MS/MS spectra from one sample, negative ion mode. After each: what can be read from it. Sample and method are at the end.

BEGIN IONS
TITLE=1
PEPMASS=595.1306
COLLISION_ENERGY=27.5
59.013 6
71.012 5
110.000 12
139.003 10
151.003 13
152.011 8
165.990 12
178.998 17
203.034 6 C11H7O4-
214.026 5
227.035 7 C13H7O4-
231.029 5 C12H7O5-
242.021 6
243.030 14 C13H7O5-
255.030 12
259.024 6 C13H7O6-
270.017 7
271.025 53
272.030 11
287.020 21
288.027 13 C14H8O7-•
299.020 45
300.025 8
315.014 6
316.022 100 C15H8O8-•
317.028 16
551.223 5
595.130 90 C26H27O16- (precursor)
END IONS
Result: [M-H]- of C26H28O16; a weak lead is CC1OC(Oc2c(-c3cc(O)c(O)c(O)c3)oc3cc(O)cc(O)c3c2=O)C(OC2OCC(O)C(O)C2O)C(O)C1O or something close to it. Likely class: Flavonoids. Confidence 0.51.

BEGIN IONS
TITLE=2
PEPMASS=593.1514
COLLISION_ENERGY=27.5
59.013 4
71.013 3
85.028 2
183.044 2
227.034 36 C13H7O4-
228.038 3
255.030 60
256.035 9
283.025 24
284.032 62 C15H8O6-•
285.038 9
299.056 100 C16H11O6-
300.026 2
300.059 8
461.108 3
578.130 3
593.151 36 C27H29O15- (precursor)
END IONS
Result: Likely 3'-Methoxyapiin, COc1cc(-c2cc(=O)c3c(O)cc(OC4OC(CO)C(O)C(O)C4OC4OCC(O)(CO)C4O)cc3o2)ccc1O or a close isomer (C27H30O15, [M-H]-). Confidence 0.72.

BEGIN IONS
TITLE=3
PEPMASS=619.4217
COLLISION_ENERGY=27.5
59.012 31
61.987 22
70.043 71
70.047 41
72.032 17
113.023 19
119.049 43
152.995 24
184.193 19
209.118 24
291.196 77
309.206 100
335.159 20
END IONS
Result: Ion formula C36H59O8-; adduct and structure open.

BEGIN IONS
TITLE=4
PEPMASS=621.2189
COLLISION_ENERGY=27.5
59.013 100
71.013 3
85.028 2
113.023 2
201.113 6 C10H17O4-
263.072 3
281.082 8 C17H13O4-
291.068 2
293.082 2
308.104 2
309.077 29 C18H13O5-
310.081 3
323.092 5 C19H15O5-
324.100 17 C19H16O5-•
339.124 72 C20H19O5-
340.127 9
END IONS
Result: Ion formula C30H37O14-; adduct and structure open. Confidence 0.93.

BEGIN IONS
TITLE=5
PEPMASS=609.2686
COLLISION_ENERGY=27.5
59.012 3
61.987 2
71.013 2
78.958 76
80.964 5
85.028 2
96.969 15
152.995 63 C3H6O5P-
195.139 7 C12H19O2-
209.118 5 C12H17O3-
211.134 2
223.001 4 C6H8O7P-
223.133 5 C13H19O3-
235.171 2
241.012 32 C6H10O8P-
259.023 3
275.202 4 C18H27O2-
293.212 28 C18H29O3-
300.027 2
315.049 12 C9H16O10P-
429.205 7 C21H34O7P-
609.267 100 C27H46O13P- (precursor)
END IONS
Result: Ion formula C27H46O13P-; adduct and structure open. Confidence 1.00.

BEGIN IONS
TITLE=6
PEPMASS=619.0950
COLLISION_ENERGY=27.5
59.013 21
71.013 16
73.028 4
75.007 4
85.028 6
87.008 4
89.023 7
101.023 5
102.055 2
113.023 9
119.049 4
128.034 6
151.003 3
163.003 4
187.039 3
211.040 3
227.035 23 C13H7O4-
228.039 3
229.050 11 C13H9O4-
255.030 51
256.035 6
257.045 7 C14H9O5-
284.033 52 C15H8O6-•
285.040 100 C15H9O6-
286.044 7
471.093 3
531.115 17 C25H23O13-
575.202 3
END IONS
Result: Best ion formula, uncertain: C27H23O17-. Confidence 0.61.

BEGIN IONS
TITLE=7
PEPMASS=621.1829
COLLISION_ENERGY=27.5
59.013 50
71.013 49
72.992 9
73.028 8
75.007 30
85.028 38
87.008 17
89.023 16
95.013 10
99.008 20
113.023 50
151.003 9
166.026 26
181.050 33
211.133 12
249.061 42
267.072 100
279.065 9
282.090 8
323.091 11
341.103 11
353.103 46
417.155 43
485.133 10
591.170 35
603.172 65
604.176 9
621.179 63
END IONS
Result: Mass differences fit H2O to 603.172. Low-mass fragments fit 166.026 C6H4N3O3-. Formula candidates: C30H29N4O11- 0.09. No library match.

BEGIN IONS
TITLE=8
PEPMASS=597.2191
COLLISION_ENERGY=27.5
59.013 74
71.012 7
72.992 2
85.028 3
87.007 3
88.987 2
89.023 3
101.023 3
113.023 3
122.036 7
146.036 11
149.024 19 C8H5O3-
150.032 67 C8H6O3-•
151.035 3
161.060 4 C10H9O2-
164.047 11 C9H8O3-•
165.055 90 C9H9O3-
166.027 4
166.059 4
179.071 29 C10H11O3-
180.042 6
181.050 6 C9H9O4-
195.066 100 C10H11O4-
196.069 5
312.101 4
327.123 11 C19H19O5-
375.145 12 C20H23O7-
399.145 4
END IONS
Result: [M+CH3COO]- of C26H34O12; a weak lead is Citrusin A, COc1cc(C=CCO)ccc1OC(CO)C(O)c1ccc(OC2OC(CO)C(O)C(O)C2O)c(OC)c1 or something close to it. Confidence 0.52.
Possible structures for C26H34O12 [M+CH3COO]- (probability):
Citrusin A, COc1cc(C=CCO)ccc1OC(CO)C(O)c1ccc(OC2OC(CO)C(O)C(O)C2O)c(OC)c1 (52%)
COc1ccc(C=CCO)cc1OC(CO)C(O)c1ccc(OC2OC(CO)C(O)C(O)C2O)c(OC)c1 (8%)
COc1cc(C(O)C(CO)Oc2ccc(C=CCOC3OC(CO)C(O)C(O)C3O)cc2OC)ccc1O (3%)
other (37%)

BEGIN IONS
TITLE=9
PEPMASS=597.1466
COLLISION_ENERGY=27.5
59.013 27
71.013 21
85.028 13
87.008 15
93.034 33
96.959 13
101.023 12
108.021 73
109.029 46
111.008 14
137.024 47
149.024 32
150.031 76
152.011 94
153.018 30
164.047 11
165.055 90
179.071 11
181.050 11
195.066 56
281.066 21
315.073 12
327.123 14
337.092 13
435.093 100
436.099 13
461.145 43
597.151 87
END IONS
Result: Mass differences fit C6H10O5 to 435.093. Low-mass fragments fit 150.031 C6H4N3O2-, 108.021 C4H2N3O-. Formula: undetermined. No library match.

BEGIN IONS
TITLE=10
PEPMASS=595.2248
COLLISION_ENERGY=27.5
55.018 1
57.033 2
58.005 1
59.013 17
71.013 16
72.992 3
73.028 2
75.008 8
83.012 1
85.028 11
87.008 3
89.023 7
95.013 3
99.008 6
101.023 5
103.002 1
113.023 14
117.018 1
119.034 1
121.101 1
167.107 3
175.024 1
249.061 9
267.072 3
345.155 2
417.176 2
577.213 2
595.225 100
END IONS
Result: Formula candidates: C26H35N4O12- 0.12. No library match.

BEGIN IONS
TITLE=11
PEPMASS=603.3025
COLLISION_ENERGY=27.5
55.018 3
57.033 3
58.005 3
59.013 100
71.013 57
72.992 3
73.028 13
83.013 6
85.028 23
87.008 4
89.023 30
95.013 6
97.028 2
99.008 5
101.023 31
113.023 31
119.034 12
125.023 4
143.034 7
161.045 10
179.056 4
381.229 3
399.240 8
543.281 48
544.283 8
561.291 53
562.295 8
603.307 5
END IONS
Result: Mass differences fit C2H2O to 561.291, C2H4O2 to 543.281. Formula: undetermined. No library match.

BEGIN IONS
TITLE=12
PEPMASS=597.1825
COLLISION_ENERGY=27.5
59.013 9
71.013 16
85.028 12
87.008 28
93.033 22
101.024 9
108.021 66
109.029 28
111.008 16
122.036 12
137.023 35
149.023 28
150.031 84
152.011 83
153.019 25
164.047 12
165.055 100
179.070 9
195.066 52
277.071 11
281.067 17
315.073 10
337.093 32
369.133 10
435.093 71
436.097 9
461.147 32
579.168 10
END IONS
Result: Low-mass fragments fit 150.031 C6H4N3O2-, 122.036 C5H4N3O-, 108.021 C4H2N3O-. Formula: undetermined. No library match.

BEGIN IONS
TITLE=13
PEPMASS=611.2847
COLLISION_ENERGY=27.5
59.012 2
71.013 2
78.958 67
80.916 4
96.969 12
113.096 2
152.995 51 C3H6O5P-
171.102 3
195.139 14 C12H19O2-
209.118 4 C12H17O3-
223.001 2
241.012 31 C6H10O8P-
275.063 1
277.218 13 C18H29O2-
293.213 2
295.228 44 C18H31O3-
296.232 4
315.049 7 C9H16O10P-
431.221 8 C21H36O7P-
432.222 1
449.233 1
611.284 100 C27H48O13P- (precursor)
END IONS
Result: Ion formula C27H48O13P-; adduct and structure open. Likely class: Glycerophospholipids. Confidence 0.99.

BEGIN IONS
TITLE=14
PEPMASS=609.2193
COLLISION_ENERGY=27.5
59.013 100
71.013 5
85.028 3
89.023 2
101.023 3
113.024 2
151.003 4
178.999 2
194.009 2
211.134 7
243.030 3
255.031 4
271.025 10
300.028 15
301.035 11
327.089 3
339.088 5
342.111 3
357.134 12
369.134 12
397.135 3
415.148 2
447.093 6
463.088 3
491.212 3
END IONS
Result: Best ion formula, uncertain: C29H37O14-.

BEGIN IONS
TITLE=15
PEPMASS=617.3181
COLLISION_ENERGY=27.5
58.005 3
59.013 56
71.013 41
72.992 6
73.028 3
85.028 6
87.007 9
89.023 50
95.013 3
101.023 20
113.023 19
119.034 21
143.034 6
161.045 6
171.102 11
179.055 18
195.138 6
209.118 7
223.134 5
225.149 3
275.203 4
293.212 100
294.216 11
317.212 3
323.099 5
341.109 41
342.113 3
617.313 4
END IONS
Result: C30H49O13-; most likely C30H50O13 as [M-H]-. No structure assigned.

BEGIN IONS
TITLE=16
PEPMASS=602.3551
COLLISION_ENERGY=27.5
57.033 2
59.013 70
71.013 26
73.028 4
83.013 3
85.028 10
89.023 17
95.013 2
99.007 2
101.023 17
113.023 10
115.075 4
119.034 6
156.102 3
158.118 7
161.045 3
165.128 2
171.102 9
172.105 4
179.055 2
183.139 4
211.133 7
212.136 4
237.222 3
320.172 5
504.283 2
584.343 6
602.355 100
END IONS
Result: Formula: undetermined. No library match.

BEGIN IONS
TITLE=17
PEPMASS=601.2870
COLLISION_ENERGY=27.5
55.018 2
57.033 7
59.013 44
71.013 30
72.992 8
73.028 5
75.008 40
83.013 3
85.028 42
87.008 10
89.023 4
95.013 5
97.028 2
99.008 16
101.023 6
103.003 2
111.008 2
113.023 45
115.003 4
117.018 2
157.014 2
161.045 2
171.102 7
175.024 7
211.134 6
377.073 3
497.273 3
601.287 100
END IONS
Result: Formula candidates: C30H41N4O9- 0.09. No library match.

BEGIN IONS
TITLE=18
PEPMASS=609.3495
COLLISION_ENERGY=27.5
57.033 6
59.013 84
70.070 6
71.013 22
72.992 3
73.028 5
83.013 7
85.028 14
87.008 5
88.987 5
89.023 8
95.013 4
101.023 17
113.023 10
125.024 4 C6H5O3-
211.134 21 C12H19O3-
255.030 4
271.024 5
300.027 6
301.034 3
343.047 4
358.070 3
361.296 12 C20H41O5-
397.136 10 C15H25O12-
505.338 100 C26H49O9-
506.339 10
523.349 22 C26H51O10-
524.352 5
END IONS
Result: Best ion formula, uncertain: C29H53O13-. This spectrum alone may not be enough to confirm it. Confidence 0.52.

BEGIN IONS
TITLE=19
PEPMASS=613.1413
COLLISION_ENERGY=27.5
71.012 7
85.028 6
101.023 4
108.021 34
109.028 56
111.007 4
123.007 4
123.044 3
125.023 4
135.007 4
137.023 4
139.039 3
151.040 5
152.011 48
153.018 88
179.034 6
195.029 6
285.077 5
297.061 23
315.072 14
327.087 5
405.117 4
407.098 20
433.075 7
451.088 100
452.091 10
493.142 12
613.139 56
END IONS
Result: Mass differences fit C6H10O5 to 451.088. Low-mass fragments fit 108.021 C4H2N3O-. Formula: undetermined. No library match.

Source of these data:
Source given for the study: Albizia julibrissin
Instrument: Q Exactive
Data set: Reference metabolome of Albizia julibrissin, several tissues, redundant spectra removed
